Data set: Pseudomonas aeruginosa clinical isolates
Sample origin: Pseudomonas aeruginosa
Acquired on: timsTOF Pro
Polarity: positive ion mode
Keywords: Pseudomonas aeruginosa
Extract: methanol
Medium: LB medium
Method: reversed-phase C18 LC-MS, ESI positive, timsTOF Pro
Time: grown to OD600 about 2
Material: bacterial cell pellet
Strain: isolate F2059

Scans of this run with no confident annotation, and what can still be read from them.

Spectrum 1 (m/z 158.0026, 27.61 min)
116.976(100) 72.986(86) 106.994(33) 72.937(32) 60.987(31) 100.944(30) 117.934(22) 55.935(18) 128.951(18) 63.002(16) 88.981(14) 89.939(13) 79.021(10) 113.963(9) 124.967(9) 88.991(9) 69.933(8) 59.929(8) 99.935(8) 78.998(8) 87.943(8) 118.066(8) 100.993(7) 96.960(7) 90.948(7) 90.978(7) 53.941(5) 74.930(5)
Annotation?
Reads as inorganic or metal-containing ion.

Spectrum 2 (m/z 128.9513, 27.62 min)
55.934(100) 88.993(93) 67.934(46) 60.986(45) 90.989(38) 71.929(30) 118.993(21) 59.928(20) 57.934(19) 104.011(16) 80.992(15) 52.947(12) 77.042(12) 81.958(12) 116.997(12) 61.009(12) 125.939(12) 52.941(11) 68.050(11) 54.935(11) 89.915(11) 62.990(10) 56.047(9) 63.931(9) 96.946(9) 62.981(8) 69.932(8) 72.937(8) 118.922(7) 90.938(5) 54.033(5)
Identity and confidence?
Reads as inorganic or metal-containing ion.

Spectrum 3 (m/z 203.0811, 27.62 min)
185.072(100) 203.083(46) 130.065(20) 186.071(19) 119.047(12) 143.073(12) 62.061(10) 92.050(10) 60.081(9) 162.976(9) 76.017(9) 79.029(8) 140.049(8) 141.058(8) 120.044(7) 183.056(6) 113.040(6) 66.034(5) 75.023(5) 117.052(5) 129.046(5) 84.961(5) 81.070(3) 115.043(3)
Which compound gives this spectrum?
Main product ions: 185.072 C11H9N2O+, 140.049 C10H6N+, 130.065 C9H8N+, 92.050 C6H6N+, 79.029 C4H3N2+, 66.034 C4H4N+. C11H11N2O2+; most likely C11H10N2O2 as [M+H]+. No structure assigned.
Candidates for C11H10N2O2 [M+H]+, with the chance of each: Vasicinone, O=c1c2ccccc2nc2n1CCC2O (0.39); none of these (0.61)

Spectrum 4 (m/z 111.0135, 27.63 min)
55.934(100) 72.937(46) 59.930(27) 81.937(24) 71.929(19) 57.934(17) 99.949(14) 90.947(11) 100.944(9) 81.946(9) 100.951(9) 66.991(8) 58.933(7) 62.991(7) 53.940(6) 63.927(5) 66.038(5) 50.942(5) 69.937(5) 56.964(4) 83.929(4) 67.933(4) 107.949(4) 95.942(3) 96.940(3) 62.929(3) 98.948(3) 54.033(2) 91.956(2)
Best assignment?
Reads as inorganic or metal-containing ion.

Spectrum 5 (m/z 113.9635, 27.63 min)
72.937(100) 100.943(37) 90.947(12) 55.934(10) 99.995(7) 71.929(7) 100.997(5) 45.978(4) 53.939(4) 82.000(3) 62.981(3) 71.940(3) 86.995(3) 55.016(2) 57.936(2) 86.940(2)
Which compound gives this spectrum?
Reads as inorganic or metal-containing ion.

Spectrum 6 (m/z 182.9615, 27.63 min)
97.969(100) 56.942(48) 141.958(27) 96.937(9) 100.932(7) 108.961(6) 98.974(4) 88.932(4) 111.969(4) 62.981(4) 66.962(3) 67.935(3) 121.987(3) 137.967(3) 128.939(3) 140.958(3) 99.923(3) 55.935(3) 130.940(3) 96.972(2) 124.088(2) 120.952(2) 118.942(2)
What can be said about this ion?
Reads as inorganic or metal-containing ion.

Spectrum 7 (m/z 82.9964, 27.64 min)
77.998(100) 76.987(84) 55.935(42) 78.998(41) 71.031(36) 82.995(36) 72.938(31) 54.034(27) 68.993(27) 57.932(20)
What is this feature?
Reads as inorganic or metal-containing ion. A better scan would help confirm this.

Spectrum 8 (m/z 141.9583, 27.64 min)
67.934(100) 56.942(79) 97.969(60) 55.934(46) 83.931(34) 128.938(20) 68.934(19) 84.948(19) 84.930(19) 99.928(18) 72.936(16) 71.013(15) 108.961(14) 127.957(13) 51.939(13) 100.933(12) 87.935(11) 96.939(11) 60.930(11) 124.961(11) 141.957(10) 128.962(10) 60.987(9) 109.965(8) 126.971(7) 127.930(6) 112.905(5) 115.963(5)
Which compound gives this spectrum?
Reads as inorganic or metal-containing ion.

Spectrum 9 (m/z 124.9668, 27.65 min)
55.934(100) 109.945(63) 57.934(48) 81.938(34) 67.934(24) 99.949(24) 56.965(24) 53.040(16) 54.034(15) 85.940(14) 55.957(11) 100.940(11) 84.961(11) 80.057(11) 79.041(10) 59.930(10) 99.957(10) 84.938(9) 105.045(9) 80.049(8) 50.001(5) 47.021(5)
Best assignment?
Reads as inorganic or metal-containing ion.

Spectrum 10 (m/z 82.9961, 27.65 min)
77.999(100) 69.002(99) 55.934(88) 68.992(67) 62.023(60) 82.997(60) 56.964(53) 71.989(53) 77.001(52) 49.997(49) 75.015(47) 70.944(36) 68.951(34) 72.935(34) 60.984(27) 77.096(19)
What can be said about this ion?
Reads as inorganic or metal-containing ion. A better scan would help confirm this.

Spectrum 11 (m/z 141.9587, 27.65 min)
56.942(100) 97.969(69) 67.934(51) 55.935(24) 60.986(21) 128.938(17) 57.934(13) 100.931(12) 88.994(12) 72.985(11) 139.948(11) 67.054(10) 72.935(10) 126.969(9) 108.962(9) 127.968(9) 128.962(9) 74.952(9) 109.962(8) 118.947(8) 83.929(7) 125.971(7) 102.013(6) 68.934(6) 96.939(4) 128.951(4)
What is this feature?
Reads as inorganic or metal-containing ion.

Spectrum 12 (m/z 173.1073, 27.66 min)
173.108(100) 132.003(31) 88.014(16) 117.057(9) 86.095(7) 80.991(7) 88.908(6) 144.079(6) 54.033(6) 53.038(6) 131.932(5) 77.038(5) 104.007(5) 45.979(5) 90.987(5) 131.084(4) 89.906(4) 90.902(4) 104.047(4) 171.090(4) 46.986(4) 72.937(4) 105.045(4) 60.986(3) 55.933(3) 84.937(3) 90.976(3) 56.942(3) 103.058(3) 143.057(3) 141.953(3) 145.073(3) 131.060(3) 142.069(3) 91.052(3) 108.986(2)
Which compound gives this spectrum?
Losses from the precursor: C5H8 to 105.045. Fragments: 77.038 C6H5+, 53.038 C4H5+. Tentative composition C11H13N2+.

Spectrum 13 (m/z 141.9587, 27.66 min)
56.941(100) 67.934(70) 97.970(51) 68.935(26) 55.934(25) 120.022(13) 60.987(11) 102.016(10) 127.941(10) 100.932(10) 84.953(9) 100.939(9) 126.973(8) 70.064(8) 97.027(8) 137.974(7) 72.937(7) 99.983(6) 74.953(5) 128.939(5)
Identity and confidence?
Reads as inorganic or metal-containing ion.

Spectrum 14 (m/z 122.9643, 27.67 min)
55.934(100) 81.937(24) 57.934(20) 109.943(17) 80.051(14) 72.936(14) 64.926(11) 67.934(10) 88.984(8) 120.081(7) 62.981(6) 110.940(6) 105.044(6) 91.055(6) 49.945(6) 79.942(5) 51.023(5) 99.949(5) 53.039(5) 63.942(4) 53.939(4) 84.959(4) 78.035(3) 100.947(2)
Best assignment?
Reads as inorganic or metal-containing ion.

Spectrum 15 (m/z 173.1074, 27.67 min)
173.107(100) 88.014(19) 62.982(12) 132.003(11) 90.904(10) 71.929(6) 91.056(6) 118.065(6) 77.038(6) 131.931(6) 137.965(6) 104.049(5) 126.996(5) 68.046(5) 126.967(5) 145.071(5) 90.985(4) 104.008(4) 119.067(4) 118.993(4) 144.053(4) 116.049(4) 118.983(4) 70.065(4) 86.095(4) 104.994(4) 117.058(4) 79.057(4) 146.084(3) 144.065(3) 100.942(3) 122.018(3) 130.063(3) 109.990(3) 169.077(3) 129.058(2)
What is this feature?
Fragment formulas: 118.065 C8H8N+, 104.049 C7H6N+, 77.038 C6H5+. Tentative composition C11H13N2+.

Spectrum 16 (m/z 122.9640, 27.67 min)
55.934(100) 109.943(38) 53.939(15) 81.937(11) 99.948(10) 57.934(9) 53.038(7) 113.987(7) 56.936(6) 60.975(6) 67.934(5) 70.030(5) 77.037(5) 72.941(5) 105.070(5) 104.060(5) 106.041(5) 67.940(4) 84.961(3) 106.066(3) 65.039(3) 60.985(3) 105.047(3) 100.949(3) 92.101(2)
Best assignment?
Reads as inorganic or metal-containing ion.
